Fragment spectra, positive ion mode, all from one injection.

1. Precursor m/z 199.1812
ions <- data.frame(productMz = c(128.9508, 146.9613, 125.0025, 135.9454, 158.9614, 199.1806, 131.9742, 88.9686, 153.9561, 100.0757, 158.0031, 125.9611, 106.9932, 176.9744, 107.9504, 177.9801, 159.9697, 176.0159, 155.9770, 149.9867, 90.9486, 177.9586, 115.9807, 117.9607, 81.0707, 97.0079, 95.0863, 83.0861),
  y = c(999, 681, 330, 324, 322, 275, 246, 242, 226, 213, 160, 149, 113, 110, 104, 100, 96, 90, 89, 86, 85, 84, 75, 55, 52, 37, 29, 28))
Ion formula probably C11H23N2O+. This spectrum alone may not be enough to confirm it. Some main peaks are unassigned, so the spectrum may be mixed. Elutes at 3.2 min.

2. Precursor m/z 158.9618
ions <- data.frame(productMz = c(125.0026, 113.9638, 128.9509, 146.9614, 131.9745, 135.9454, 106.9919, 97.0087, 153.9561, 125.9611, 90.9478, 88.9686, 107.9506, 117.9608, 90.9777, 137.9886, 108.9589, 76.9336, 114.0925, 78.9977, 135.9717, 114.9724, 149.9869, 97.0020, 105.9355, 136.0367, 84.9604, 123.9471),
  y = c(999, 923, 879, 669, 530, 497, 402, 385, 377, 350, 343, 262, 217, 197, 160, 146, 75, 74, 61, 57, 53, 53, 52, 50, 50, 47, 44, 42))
Likely inorganic or metal-containing ion. (p = 0.80). Elutes at 3.1 min.

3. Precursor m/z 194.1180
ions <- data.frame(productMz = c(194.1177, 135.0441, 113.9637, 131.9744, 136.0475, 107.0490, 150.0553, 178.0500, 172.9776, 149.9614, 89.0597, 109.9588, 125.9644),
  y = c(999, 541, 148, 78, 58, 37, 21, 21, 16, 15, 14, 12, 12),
  label = c("C11H16NO2+ (precursor)", "C8H7O2+ (loss of C3H9N)", NA, NA, NA, "C7H7O+ (loss of C4H9NO)", NA, NA, NA, NA, NA, NA, NA))
Ion formula probably C11H16NO2+. (p = 0.79). Elutes at 3.2 min.

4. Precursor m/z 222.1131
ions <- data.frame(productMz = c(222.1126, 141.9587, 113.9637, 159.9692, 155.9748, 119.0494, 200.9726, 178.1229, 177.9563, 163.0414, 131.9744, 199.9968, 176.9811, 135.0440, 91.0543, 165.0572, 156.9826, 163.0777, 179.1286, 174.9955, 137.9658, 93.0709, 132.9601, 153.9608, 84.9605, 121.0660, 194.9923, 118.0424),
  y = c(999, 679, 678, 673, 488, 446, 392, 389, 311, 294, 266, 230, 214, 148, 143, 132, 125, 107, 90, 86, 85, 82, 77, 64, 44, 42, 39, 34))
The ion is C12H16NO3+. This scan alone may not settle the call. Some main peaks are unassigned, so the spectrum may be mixed. Elutes at 3.2 min.

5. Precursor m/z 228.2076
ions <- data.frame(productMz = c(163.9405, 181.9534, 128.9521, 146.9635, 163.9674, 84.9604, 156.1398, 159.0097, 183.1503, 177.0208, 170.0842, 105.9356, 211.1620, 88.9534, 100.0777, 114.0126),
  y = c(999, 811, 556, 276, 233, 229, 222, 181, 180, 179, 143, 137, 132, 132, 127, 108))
Ion formula probably C12H26N3O+. This scan alone may not settle the call. Elutes at 3.1 min.

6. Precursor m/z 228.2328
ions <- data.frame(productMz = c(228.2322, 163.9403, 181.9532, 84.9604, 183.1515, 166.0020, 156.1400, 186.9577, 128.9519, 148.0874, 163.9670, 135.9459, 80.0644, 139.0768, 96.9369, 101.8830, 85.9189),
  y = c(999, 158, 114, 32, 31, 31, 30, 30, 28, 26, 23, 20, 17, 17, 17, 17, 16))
Ion formula probably C14H30NO+. This scan alone may not settle the call. Elutes at 3.2 min.

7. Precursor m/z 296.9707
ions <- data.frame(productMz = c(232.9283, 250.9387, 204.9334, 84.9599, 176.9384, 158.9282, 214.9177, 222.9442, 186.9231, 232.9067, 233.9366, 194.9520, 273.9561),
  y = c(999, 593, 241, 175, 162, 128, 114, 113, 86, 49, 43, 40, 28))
Likely inorganic or metal-containing ion. (p = 0.80). Elutes at 3.3 min.

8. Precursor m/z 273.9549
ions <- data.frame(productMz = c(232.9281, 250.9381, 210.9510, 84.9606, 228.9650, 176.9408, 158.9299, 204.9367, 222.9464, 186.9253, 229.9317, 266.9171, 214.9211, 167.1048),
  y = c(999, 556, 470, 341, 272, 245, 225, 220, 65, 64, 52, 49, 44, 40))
Likely inorganic or metal-containing ion. (p = 0.80). Elutes at 3.2 min.

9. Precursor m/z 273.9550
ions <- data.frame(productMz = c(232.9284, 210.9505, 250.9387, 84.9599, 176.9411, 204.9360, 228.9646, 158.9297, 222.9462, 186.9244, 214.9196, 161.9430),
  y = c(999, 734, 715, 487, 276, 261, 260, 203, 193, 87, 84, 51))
Likely inorganic or metal-containing ion. (p = 0.80). Elutes at 3.3 min.

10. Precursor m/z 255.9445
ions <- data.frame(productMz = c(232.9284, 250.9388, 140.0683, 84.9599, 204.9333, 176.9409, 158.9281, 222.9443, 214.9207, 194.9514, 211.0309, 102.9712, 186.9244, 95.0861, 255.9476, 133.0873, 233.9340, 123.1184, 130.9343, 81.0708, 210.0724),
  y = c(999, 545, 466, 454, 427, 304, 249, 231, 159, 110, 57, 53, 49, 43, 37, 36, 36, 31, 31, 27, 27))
Likely inorganic or metal-containing ion. (p = 0.80). Elutes at 3.1 min.

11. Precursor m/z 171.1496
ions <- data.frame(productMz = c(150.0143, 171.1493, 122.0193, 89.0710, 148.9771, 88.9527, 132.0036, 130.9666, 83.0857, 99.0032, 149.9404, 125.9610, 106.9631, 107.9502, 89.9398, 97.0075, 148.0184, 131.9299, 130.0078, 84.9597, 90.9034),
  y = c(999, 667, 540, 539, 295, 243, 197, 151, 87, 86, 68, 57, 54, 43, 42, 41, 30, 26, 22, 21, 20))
Ion formula probably C9H19N2O+. This spectrum alone may not be enough to confirm it. Some main peaks are unassigned, so the spectrum may be mixed. Elutes at 3.2 min.

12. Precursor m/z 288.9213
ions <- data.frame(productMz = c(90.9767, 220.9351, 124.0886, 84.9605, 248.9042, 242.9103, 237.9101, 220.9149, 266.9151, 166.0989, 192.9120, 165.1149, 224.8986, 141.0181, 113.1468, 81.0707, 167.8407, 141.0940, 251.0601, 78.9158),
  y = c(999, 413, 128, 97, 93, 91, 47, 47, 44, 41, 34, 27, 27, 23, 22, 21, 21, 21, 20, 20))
Likely inorganic or metal-containing ion. (p = 0.80). Elutes at 3.2 min.

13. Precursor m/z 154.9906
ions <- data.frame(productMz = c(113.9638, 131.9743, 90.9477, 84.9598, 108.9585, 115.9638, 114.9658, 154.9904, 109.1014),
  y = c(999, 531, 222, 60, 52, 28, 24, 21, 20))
Likely inorganic or metal-containing ion. (p = 0.80). Elutes at 3.2 min.

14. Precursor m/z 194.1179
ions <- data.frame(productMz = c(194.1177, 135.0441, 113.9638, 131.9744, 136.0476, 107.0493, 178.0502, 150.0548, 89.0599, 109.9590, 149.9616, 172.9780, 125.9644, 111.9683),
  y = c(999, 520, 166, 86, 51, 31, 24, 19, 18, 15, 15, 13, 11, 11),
  label = c("C11H16NO2+ (precursor)", "C8H7O2+ (loss of C3H9N)", NA, NA, NA, "C7H7O+ (loss of C4H9NO)", NA, NA, NA, NA, NA, NA, NA, NA))
Ion formula probably C11H16NO2+. (p = 0.79). Elutes at 3.2 min.

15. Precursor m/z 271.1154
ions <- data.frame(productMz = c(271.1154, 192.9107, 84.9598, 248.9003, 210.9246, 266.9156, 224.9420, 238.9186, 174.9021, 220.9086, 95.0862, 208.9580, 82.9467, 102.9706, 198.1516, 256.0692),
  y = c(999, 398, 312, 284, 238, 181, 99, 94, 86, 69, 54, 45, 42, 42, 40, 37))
Likely inorganic or metal-containing ion. (p = 0.80). Elutes at 3.2 min.

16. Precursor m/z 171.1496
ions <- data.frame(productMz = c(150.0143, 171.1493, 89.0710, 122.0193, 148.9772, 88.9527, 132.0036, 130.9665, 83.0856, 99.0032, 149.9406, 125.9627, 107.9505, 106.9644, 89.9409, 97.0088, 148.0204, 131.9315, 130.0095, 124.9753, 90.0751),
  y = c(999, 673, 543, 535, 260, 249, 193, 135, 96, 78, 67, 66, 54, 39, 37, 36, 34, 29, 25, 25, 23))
Ion formula probably C9H19N2O+. This spectrum alone may not be enough to confirm it. Some main peaks are unassigned, so the spectrum may be mixed. Elutes at 3.3 min.

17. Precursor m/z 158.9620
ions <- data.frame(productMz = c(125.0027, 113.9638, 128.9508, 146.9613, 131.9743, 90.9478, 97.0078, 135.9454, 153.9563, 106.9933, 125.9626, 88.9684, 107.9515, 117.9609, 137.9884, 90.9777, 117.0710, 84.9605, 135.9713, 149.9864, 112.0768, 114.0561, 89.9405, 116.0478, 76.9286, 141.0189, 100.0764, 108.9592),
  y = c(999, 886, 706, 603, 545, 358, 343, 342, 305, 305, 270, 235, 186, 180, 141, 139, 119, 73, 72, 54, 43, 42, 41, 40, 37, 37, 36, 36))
Likely inorganic or metal-containing ion. (p = 0.80). Elutes at 3.2 min.

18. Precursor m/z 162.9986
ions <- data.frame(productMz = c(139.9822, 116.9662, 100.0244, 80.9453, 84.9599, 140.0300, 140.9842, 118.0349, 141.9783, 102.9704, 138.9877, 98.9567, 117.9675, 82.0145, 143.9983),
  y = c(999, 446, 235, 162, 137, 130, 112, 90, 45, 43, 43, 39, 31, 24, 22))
Likely inorganic or metal-containing ion. (p = 0.80). Elutes at 3.2 min.

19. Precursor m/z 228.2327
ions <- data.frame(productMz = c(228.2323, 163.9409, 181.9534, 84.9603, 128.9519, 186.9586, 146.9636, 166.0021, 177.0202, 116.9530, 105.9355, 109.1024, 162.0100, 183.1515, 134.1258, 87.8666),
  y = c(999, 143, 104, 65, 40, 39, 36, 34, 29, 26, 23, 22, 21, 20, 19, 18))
Likely inorganic or metal-containing ion. (p = 0.80). Elutes at 3.3 min.

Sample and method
Sample origin: Zea mays
Mass spectrometer: Q-Exactive
Preparation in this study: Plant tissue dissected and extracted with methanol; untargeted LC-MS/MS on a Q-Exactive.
Sample: extract: methanol; treatment: untreated control; material: corn plant tissue
Dataset: Corn-Bacillus Interaction V
Accession: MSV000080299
